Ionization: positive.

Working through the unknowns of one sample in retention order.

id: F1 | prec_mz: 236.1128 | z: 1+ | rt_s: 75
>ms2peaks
117.0543, int 3
124.0757, int 5
159.0651, int 100 C7H11O4+
162.0912, int 2
190.1218, int 2
218.0806, int 5
218.1175, int 8
Call: [M+NH4]+ of C9H14O6, probably triacetin, CC(=O)OCC(COC(C)=O)OC(C)=O. Estimated probability 0.81.
Possible structures for C9H14O6 [M+NH4]+ (probability): triacetin, CC(=O)OCC(COC(C)=O)OC(C)=O 0.81; 1,1-diacetyloxypropan-2-yl acetate, CC(=O)OC(C)C(OC(C)=O)OC(C)=O 0.04; none of these 0.15

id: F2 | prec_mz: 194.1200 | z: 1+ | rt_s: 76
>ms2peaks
107.0492, int 2 C7H7O+
130.0167, int 2
134.0596, int 1 C8H8NO+
134.0961, int 1 C9H12N+
135.0438, int 27 C8H7O2+
141.9703, int 3
148.0752, int 3 C9H10NO+
148.0857, int 1
148.1118, int 2 C10H14N+
149.0706, int 1
150.0909, int 1
151.0752, int 2 C9H11O2+
152.0700, int 1
166.0720, int 1
166.0859, int 1 C9H12NO2+
170.9724, int 4
176.0696, int 6
176.0818, int 1
176.1064, int 10 C11H14NO+
177.0651, int 1
179.0939, int 3 C10H13NO2+•
194.1172, int 100 C11H16NO2+ precursor
Call: Likely formula C11H15NO2 ([M+H]+, ion C11H16NO2+). Estimated probability 0.75.

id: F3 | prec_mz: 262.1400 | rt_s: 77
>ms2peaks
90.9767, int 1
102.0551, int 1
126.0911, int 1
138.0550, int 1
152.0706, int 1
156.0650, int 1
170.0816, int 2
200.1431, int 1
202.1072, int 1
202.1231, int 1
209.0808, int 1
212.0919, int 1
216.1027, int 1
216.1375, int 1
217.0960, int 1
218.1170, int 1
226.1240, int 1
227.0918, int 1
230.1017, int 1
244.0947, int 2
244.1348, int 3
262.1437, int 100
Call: Fragments with one fitting formula: 170.0816 C8H12NO3+, 152.0706 C8H10NO2+, 138.0550 C7H8NO2+, 126.0911 C7H12NO+, 102.0551 C4H8NO2+. No formula scored well. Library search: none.

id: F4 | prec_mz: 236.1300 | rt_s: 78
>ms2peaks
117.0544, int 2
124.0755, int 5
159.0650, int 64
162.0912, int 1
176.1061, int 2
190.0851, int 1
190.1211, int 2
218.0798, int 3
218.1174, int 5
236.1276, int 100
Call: Tentative composition C13H18NO3+.

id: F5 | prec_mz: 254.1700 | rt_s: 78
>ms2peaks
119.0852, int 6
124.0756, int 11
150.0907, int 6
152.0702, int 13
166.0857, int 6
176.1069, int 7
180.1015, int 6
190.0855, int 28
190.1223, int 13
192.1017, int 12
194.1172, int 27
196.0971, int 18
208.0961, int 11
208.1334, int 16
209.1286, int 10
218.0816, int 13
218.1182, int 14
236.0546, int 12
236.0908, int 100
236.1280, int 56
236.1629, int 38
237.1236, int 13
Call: Fragments with one fitting formula: 119.0852 C9H11+. No formula scored well. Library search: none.

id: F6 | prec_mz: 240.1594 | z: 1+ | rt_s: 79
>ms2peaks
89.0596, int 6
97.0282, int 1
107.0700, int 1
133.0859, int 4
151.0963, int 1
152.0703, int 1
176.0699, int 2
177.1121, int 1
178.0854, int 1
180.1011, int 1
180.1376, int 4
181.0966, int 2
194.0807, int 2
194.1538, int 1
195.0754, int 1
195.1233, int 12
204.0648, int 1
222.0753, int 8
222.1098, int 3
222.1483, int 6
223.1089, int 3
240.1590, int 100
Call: Composition C13H22NO3+; not identified further. A better scan would help confirm this.

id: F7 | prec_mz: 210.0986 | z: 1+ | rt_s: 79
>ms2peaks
122.0595, int 1
126.0660, int 4 C5H8N3O+
136.1119, int 1
146.0959, int 1
148.1116, int 1
150.0551, int 1
150.0909, int 1
150.1272, int 1
151.0751, int 1
151.0863, int 1
154.0610, int 2 C6H8N3O2+
164.0701, int 1
164.1072, int 1
164.1428, int 1
166.0857, int 1
174.0910, int 1
182.0799, int 1
192.0644, int 3 C8H8N4O2+•
192.1011, int 6
192.1373, int 2
195.0748, int 18 C7H9N5O2+•
210.0977, int 100 C8H12N5O2+ precursor
Call: Likely formula C8H11N5O2 ([M+H]+, ion C8H12N5O2+). Estimated probability 0.87.
Possible structures for C8H11N5O2 [M+H]+ (probability): 8-Aminocaffeine, Cn1c(=O)c2c(nc(N)n2C)n(C)c1=O 0.07; 8-hydroxy-6-imino-1,3,9-trimethylpurin-2-one, Cn1c(=N)c2nc(O)n(C)c2n(C)c1=O 0.05; 2-amino-6-methoxy-7,9-dimethylpurin-8-one, COc1nc(N)nc2c1n(C)c(=O)n2C 0.04; none of these 0.84

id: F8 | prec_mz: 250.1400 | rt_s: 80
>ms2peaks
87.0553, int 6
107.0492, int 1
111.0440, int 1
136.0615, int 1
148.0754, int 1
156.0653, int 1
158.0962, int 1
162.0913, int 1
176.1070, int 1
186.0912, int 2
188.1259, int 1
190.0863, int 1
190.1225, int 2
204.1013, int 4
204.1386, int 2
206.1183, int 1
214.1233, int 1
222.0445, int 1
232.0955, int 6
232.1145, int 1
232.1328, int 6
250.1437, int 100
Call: Fragments with one fitting formula: 156.0653 C7H10NO3+, 136.0615 C5H6N5+, 111.0440 C6H7O2+, 87.0553 C3H7N2O+. Possible markers: 136.0615 (protonated adenine). No formula scored well. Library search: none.

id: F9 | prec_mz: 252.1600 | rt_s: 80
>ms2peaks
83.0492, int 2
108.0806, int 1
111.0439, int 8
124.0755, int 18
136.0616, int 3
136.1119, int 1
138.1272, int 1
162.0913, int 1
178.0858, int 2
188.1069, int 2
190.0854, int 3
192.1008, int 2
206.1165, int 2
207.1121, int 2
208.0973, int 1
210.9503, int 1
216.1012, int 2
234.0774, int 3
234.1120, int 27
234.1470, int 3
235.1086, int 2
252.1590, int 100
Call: Tentative composition C14H22NO3+.

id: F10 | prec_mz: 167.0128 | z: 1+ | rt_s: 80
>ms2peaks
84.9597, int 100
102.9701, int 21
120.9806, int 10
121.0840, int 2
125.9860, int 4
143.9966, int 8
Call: Reads as inorganic or metal-containing ion. Estimated probability 0.80.

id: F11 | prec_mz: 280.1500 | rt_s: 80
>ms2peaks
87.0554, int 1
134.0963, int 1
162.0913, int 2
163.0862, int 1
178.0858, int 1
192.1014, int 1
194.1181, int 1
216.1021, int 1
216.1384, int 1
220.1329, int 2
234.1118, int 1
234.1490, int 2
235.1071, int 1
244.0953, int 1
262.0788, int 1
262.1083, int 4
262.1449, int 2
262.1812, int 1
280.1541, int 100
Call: Fragments with one fitting formula: 87.0554 C3H7N2O+. No formula scored well. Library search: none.

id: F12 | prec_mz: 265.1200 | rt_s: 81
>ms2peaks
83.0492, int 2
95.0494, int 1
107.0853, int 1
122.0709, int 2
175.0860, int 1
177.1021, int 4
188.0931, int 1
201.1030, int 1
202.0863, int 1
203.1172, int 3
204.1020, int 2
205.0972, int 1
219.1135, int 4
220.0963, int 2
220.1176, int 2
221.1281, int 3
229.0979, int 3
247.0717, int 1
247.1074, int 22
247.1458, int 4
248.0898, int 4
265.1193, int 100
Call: Precursor loses 2 H2O to 229.0979, CH2O2 to 219.1135. Fragments with one fitting formula: 122.0709 C6H8N3+, 83.0492 C5H7O+. No formula scored well. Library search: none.

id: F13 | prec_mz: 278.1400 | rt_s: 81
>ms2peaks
99.0440, int 2 C5H7O2+
137.0595, int 1 C8H9O2+
144.0654, int 5 C6H10NO3+
151.0751, int 1 C9H11O2+
174.1277, int 1 C12H16N+
179.0691, int 1 C10H11O3+
197.0801, int 1 C10H13O4+
204.1014, int 1 C12H14NO2+
213.9230, int 1
216.1380, int 1 C14H18NO+
218.1174, int 2 C13H16NO2+
225.0753, int 1
232.0960, int 1 C13H14NO3+
232.1335, int 2 C14H18NO2+
243.0856, int 3
250.1072, int 1 C13H16NO4+
260.1069, int 1
260.1271, int 4 C15H18NO3+
260.1653, int 2
261.0955, int 1
261.1249, int 2
278.1390, int 100 C15H20NO4+ precursor
Call: Tentative composition C15H20NO4+. Estimated probability 0.79.

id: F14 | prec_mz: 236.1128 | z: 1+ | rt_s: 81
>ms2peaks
117.0545, int 4
124.0756, int 7
159.0650, int 100 C7H11O4+
176.1060, int 2
218.0805, int 3
218.1172, int 7
Call: [M+NH4]+ of C9H14O6, probably triacetin, CC(=O)OCC(COC(C)=O)OC(C)=O. Estimated probability 0.82.
Possible structures for C9H14O6 [M+NH4]+ (probability): triacetin, CC(=O)OCC(COC(C)=O)OC(C)=O 0.82; 1,1-diacetyloxypropan-2-yl acetate, CC(=O)OC(C)C(OC(C)=O)OC(C)=O 0.04; none of these 0.14

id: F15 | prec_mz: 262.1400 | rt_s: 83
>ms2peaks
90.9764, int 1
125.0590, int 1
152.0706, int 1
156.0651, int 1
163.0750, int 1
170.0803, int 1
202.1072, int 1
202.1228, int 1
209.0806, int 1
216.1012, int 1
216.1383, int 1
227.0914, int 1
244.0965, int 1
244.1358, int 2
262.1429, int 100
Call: Fragments with one fitting formula: 156.0651 C7H10NO3+, 152.0706 C8H10NO2+. No formula scored well. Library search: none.

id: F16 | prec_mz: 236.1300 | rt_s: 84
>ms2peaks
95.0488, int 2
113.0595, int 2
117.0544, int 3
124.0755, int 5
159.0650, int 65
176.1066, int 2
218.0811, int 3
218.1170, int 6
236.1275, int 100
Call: Tentative composition C13H18NO3+.

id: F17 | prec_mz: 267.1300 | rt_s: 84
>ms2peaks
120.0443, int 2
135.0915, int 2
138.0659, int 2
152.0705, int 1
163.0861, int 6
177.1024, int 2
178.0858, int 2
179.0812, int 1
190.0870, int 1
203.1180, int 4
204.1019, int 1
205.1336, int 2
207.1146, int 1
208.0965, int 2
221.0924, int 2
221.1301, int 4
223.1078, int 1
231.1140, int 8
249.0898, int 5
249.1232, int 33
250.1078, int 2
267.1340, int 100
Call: Reads as calcium adduct ion (CaC10H27O3S+). Estimated probability 0.51.

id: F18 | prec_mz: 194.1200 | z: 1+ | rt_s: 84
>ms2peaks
107.0489, int 3 C7H7O+
130.0167, int 2
134.0598, int 1
135.0438, int 29 C8H7O2+
136.1116, int 1
138.0553, int 1
141.9698, int 3
148.0751, int 3 C9H10NO+
148.1115, int 3 C10H14N+
149.1070, int 1
150.0908, int 1
152.0700, int 1 C8H10NO2+
166.0859, int 2 C9H12NO2+
170.9722, int 3
176.0699, int 7
176.1065, int 15 C11H14NO+
176.1432, int 1
179.0940, int 1
181.0714, int 1
194.1171, int 100 C11H16NO2+ precursor
Call: Likely formula C11H15NO2 ([M+H]+, ion C11H16NO2+). Estimated probability 0.83.

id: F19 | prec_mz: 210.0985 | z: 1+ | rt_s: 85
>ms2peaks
126.0660, int 3 C5H8N3O+
146.0961, int 1
148.0752, int 1
150.0547, int 1
150.0910, int 1
151.0747, int 1
151.0862, int 1
154.0611, int 2 C6H8N3O2+
164.0700, int 1
164.1068, int 1
164.1426, int 1
174.0915, int 1
192.0646, int 4 C8H8N4O2+•
192.1009, int 4
192.1366, int 1
195.0748, int 17 C7H9N5O2+•
210.0978, int 100 C8H12N5O2+ precursor
Call: Likely formula C8H11N5O2 ([M+H]+, ion C8H12N5O2+). Estimated probability 0.87.
Possible structures for C8H11N5O2 [M+H]+ (probability): 8-Aminocaffeine, Cn1c(=O)c2c(nc(N)n2C)n(C)c1=O 0.07; 8-hydroxy-6-imino-1,3,9-trimethylpurin-2-one, Cn1c(=N)c2nc(O)n(C)c2n(C)c1=O 0.05; 2-amino-6-methoxy-7,9-dimethylpurin-8-one, COc1nc(N)nc2c1n(C)c(=O)n2C 0.04; none of these 0.84

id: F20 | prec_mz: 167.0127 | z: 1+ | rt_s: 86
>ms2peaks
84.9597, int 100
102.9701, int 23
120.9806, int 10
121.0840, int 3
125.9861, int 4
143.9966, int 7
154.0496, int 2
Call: Reads as inorganic or metal-containing ion. Estimated probability 0.80.

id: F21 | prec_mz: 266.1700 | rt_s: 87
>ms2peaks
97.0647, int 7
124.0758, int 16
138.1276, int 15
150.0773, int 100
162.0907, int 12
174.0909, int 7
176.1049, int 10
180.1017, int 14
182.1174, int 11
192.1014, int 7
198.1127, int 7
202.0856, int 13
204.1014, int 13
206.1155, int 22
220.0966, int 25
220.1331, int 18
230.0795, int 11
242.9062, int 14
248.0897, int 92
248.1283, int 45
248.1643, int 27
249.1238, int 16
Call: Fragments with one fitting formula: 138.1276 C9H16N+. No formula scored well. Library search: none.

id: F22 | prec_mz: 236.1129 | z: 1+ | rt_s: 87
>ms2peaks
95.0491, int 2
117.0545, int 3
121.0759, int 2
124.0756, int 7
159.0651, int 100 C7H11O4+
176.1059, int 2
190.1217, int 2
218.0807, int 4
218.1174, int 7
Call: [M+NH4]+ of C9H14O6, probably triacetin, CC(=O)OCC(COC(C)=O)OC(C)=O. Estimated probability 0.81.
Possible structures for C9H14O6 [M+NH4]+ (probability): triacetin, CC(=O)OCC(COC(C)=O)OC(C)=O 0.81; 1,1-diacetyloxypropan-2-yl acetate, CC(=O)OC(C)C(OC(C)=O)OC(C)=O 0.04; none of these 0.15
